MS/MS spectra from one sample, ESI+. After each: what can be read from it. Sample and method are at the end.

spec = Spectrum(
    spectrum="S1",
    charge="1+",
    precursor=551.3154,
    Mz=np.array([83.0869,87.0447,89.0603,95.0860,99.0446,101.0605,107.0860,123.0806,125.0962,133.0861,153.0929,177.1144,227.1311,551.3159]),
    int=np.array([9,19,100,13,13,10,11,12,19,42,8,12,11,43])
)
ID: Fragments with one fitting formula: 133.0861 C6H13O3+, 107.0860 C8H11+, 101.0605 C5H9O2+, 99.0446 C5H7O2+, 95.0860 C7H11+, 89.0603 C4H9O2+, 87.0447 C4H7O2+. Commonly read as 133.0861 (polyethylene glycol unit), 89.0603 (polyethylene glycol unit), though other structures fit. Formula: undetermined. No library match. RT = 4.6 min

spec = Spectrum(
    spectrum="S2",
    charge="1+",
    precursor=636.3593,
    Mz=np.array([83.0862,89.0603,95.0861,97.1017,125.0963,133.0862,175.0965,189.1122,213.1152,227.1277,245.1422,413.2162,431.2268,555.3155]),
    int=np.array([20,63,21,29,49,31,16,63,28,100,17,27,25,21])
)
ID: Ion formula probably C30H54NO13+. Estimated probability 0.90. RT = 4.5 min

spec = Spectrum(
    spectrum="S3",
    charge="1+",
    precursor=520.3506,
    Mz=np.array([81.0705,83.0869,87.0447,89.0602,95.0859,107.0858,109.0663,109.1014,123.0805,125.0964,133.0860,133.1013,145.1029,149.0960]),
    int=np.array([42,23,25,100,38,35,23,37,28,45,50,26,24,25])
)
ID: Fragments with one fitting formula: 133.1013 C10H13+, 133.0860 C6H13O3+, 109.1014 C8H13+, 107.0858 C8H11+, 95.0859 C7H11+, 89.0602 C4H9O2+, 87.0447 C4H7O2+, 81.0705 C6H9+. Commonly read as 133.0860 (polyethylene glycol unit), 89.0602 (polyethylene glycol unit), though other structures fit. Formula: undetermined. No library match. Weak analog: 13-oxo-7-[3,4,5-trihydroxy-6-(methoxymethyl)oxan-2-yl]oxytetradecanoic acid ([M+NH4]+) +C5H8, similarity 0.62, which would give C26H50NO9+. RT = 4.7 min

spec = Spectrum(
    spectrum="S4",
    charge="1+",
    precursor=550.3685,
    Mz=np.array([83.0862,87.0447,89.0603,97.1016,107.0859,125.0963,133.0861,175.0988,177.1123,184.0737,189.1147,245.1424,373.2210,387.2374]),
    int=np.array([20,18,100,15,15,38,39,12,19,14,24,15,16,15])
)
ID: Fragments with one fitting formula: 133.0861 C6H13O3+, 107.0859 C8H11+, 97.1016 C7H13+, 89.0603 C4H9O2+, 87.0447 C4H7O2+, 83.0862 C6H11+. Commonly read as 133.0861 (polyethylene glycol unit), 89.0603 (polyethylene glycol unit), though other structures fit. Formula: undetermined. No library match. RT = 4.6 min

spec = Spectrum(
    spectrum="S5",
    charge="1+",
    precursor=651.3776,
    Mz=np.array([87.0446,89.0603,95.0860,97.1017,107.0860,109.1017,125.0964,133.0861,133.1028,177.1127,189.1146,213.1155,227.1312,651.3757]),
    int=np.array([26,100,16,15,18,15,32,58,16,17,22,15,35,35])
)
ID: Ion formula probably C31H56NO13+. What was isolated is the M+1 isotope of that ion. Estimated probability 0.51. RT = 4.6 min

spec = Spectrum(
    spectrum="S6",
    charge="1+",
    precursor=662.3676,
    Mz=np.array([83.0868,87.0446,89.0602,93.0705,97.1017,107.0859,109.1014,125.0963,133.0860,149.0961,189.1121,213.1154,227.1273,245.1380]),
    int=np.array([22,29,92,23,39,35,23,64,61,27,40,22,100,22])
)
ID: Fragments with one fitting formula: 149.0961 C10H13O+, 133.0860 C6H13O3+, 109.1014 C8H13+, 107.0859 C8H11+, 97.1017 C7H13+, 93.0705 C7H9+, 89.0602 C4H9O2+, 87.0446 C4H7O2+. Commonly read as 133.0860 (polyethylene glycol unit), 89.0602 (polyethylene glycol unit), though other structures fit. Tentative formulas, best first: C39H52NO8+ 0.25. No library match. RT = 4.7 min

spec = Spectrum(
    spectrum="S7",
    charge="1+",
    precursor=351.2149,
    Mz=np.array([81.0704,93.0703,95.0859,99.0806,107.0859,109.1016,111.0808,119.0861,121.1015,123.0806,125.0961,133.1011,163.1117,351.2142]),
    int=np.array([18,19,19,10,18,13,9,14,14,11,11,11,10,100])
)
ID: Ion formula probably C18H32NaO5+. RT = 4.7 min

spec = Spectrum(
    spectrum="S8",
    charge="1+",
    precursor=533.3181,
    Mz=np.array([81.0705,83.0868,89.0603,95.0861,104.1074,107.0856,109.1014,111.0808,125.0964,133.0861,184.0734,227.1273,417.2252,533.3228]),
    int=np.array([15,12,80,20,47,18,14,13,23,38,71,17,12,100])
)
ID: Fragments with one fitting formula: 133.0861 C6H13O3+, 111.0808 C7H11O+, 109.1014 C8H13+, 107.0856 C8H11+, 104.1074 C5H14NO+, 95.0861 C7H11+, 89.0603 C4H9O2+, 81.0705 C6H9+. Commonly read as 133.0861 (polyethylene glycol unit), 104.1074 (choline), 89.0603 (polyethylene glycol unit), though other structures fit. Formula: undetermined. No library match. RT = 4.6 min

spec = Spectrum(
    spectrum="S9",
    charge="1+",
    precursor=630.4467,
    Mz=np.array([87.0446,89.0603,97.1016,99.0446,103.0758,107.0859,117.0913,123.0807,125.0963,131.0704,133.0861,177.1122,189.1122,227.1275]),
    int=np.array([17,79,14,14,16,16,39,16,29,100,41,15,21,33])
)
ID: Fragments with one fitting formula: 133.0861 C6H13O3+, 131.0704 C6H11O3+, 117.0913 C6H13O2+, 107.0859 C8H11+, 103.0758 C5H11O2+, 97.1016 C7H13+, 89.0603 C4H9O2+, 87.0446 C4H7O2+. Commonly read as 133.0861 (polyethylene glycol unit), 89.0603 (polyethylene glycol unit), though other structures fit. Formula: undetermined. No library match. RT = 4.6 min

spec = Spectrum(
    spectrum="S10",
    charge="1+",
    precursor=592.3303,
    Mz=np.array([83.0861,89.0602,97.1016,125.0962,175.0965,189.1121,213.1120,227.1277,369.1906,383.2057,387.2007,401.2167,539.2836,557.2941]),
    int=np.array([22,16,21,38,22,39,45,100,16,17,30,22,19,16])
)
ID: Mass differences fit H2O + NH3 to 557.2941. Assigned ions: 387.2007 C19H31O8+, 227.1277 C12H19O4+, 213.1120 C11H17O4+, 189.1121 C9H17O4+. Ion formula probably C28H50NO12+. RT = 4.6 min

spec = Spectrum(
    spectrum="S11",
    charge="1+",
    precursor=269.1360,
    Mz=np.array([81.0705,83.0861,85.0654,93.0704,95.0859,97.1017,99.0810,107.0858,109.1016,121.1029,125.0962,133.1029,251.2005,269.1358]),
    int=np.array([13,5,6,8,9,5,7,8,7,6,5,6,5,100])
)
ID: Fragment formulas: 109.1016 C8H13+, 107.0858 C8H11+, 99.0810 C6H11O+, 95.0859 C7H11+, 93.0704 C7H9+, 81.0705 C6H9+. Ion formula probably C12H22NaO5+. Estimated probability 0.56. RT = 4.6 min

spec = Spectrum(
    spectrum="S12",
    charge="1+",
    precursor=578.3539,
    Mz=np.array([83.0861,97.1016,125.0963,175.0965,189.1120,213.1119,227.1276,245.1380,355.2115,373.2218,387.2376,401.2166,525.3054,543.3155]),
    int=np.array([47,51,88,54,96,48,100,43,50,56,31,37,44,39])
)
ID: Ion formula probably C28H52NO11+. RT = 4.7 min

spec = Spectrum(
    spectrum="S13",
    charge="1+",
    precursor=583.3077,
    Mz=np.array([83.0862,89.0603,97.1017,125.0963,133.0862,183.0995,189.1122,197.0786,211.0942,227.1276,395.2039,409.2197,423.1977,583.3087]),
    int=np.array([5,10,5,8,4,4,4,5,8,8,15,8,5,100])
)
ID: Ion formula probably C28H48NaO11+. Estimated probability 0.57. RT = 4.7 min

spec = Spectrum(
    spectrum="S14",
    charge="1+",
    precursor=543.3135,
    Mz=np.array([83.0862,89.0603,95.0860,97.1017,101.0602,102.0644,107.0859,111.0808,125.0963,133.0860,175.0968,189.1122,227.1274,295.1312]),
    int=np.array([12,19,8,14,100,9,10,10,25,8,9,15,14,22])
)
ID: Ion formula probably C28H47O10+. A better scan would help confirm this. Estimated probability 0.78. RT = 4.7 min

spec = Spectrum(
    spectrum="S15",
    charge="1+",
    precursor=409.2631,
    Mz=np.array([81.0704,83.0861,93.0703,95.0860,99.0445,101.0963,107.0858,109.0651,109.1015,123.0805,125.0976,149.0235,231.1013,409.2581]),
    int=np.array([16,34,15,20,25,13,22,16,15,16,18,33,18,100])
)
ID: Fragments with one fitting formula: 109.1015 C8H13+, 109.0651 C7H9O+, 107.0858 C8H11+, 99.0445 C5H7O2+, 95.0860 C7H11+, 93.0703 C7H9+, 83.0861 C6H11+, 81.0704 C6H9+. Formula: undetermined. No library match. RT = 4.6 min

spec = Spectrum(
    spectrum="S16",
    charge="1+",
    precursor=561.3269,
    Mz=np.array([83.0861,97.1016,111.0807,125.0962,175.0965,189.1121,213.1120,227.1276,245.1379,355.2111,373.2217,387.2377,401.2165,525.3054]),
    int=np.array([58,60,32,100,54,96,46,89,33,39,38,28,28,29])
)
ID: Mass differences fit 2 H2O to 525.3054. Ion formula probably C28H49O11+. RT = 4.7 min

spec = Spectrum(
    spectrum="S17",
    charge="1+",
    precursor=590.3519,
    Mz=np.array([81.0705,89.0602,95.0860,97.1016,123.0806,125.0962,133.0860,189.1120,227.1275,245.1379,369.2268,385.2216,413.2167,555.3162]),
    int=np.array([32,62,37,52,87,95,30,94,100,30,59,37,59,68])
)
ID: Mass differences fit H2O + NH3 to 555.3162. Assigned ions: 227.1275 C12H19O4+, 189.1120 C9H17O4+. Ion formula probably C29H52NO11+. Estimated probability 0.67. RT = 4.7 min

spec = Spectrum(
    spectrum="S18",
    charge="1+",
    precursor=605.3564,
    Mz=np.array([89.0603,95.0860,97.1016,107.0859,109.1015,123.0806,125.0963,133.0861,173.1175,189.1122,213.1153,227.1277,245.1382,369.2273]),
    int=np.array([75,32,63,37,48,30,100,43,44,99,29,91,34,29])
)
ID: Peaks explained: 227.1277 C12H19O4+, 189.1122 C9H17O4+. Ion formula probably C30H53O12+. Estimated probability 0.51. RT = 4.6 min

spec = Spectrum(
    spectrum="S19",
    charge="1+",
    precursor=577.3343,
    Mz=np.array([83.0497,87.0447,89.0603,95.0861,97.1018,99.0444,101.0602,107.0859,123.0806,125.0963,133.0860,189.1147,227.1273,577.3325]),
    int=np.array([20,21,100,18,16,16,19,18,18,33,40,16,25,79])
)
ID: Fragments with one fitting formula: 133.0860 C6H13O3+, 107.0859 C8H11+, 101.0602 C5H9O2+, 97.1018 C7H13+, 95.0861 C7H11+, 89.0603 C4H9O2+, 87.0447 C4H7O2+, 83.0497 C5H7O+. Commonly read as 133.0860 (polyethylene glycol unit), 89.0603 (polyethylene glycol unit), though other structures fit. Formula: undetermined. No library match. RT = 4.5 min

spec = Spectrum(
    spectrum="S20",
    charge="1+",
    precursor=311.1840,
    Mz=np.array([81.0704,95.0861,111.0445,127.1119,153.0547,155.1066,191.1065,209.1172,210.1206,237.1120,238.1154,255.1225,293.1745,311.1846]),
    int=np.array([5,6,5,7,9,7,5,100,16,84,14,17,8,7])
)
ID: Mass differences fit C4H8 to 255.1225. Ion C17H27O5+, likely [M+H]+ of C17H26O5; structure open. Estimated probability 0.89. RT = 4.6 min

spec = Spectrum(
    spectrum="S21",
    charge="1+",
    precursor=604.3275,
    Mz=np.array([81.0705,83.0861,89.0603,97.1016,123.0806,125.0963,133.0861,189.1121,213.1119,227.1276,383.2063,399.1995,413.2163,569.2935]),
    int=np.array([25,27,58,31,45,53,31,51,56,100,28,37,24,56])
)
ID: Fragments with one fitting formula: 133.0861 C6H13O3+, 97.1016 C7H13+, 89.0603 C4H9O2+, 83.0861 C6H11+, 81.0705 C6H9+. Commonly read as 133.0861 (polyethylene glycol unit), 89.0603 (polyethylene glycol unit), though other structures fit. Formula: undetermined. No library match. RT = 4.6 min

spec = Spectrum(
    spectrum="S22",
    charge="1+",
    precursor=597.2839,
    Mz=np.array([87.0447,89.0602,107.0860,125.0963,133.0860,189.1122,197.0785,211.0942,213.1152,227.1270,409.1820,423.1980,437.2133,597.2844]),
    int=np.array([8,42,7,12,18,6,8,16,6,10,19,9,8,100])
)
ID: Fragments with one fitting formula: 133.0860 C6H13O3+, 107.0860 C8H11+, 89.0602 C4H9O2+, 87.0447 C4H7O2+. Commonly read as 133.0860 (polyethylene glycol unit), 89.0602 (polyethylene glycol unit), though other structures fit. Formula: undetermined. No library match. RT = 4.6 min

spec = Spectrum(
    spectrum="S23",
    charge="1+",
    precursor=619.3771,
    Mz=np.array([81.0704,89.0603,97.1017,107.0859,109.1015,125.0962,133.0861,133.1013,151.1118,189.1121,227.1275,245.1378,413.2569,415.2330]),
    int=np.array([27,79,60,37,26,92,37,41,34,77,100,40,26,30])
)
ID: Fragments with one fitting formula: 151.1118 C10H15O+, 133.1013 C10H13+, 133.0861 C6H13O3+, 109.1015 C8H13+, 107.0859 C8H11+, 97.1017 C7H13+, 89.0603 C4H9O2+, 81.0704 C6H9+. Commonly read as 133.0861 (polyethylene glycol unit), 89.0603 (polyethylene glycol unit), though other structures fit. Tentative formulas, best first: C30H55N2O11+ 0.08. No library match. RT = 4.6 min

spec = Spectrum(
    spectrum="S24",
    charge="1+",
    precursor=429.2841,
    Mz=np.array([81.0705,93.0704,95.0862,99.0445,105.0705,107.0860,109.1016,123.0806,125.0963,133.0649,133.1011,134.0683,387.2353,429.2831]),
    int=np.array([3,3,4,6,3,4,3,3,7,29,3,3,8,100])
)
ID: Tentative formulas, best first: C23H41O7+ 0.81. The first would be C23H40O7 as [M+H]+. Under C23H41O7+: peaks explained: 133.0649 C9H9O+, 99.0445 C5H7O2+. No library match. RT = 4.6 min

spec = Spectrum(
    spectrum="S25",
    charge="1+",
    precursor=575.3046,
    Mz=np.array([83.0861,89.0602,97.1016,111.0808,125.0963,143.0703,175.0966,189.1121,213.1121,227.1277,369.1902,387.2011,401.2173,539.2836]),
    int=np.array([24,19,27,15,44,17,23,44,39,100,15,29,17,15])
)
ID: Mass differences fit 2 H2O to 539.2836. Ion formula probably C28H47O12+. RT = 4.6 min

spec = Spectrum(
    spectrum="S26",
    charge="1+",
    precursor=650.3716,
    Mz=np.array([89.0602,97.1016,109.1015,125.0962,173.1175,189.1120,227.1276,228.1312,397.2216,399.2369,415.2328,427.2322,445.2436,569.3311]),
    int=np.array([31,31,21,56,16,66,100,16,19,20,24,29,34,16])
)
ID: Main product ions: 445.2436 C22H37O9+, 227.1276 C12H19O4+, 189.1120 C9H17O4+. Ion formula probably C31H56NO13+. RT = 4.7 min

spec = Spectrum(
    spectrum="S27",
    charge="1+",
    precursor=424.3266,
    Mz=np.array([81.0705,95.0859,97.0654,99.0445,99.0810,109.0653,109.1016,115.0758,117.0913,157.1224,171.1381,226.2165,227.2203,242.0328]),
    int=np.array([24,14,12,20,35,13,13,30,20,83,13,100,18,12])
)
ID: Fragment formulas: 226.2165 C14H28NO+, 157.1224 C9H17O2+, 99.0810 C6H11O+. Ion formula probably C21H46NO7+. Estimated probability 0.71. RT = 4.6 min

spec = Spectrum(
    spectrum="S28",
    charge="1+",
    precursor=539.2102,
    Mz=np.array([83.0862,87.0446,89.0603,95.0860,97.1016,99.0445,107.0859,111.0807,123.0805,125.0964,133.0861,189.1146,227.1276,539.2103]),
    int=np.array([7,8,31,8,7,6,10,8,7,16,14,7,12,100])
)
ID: Ion formula probably C24H36NaO12+. Another ion of the same compound would help confirm this. Estimated probability 0.70. RT = 4.5 min

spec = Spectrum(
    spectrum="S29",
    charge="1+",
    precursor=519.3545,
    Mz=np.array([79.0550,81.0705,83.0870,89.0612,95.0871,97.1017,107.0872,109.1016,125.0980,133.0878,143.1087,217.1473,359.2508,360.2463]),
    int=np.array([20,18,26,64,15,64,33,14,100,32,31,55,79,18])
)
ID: Fragments with one fitting formula: 109.1016 C8H13+, 97.1017 C7H13+, 81.0705 C6H9+, 79.0550 C6H7+. Formula: undetermined. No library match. RT = 4.6 min

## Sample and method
Source given for the study: environmental samples
Mass spectrometer: Q Exactive
Study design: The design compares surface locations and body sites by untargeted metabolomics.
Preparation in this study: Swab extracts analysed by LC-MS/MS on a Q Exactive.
Run details: material: car surface swab
Study: MS Human habitat Group 3
Keywords: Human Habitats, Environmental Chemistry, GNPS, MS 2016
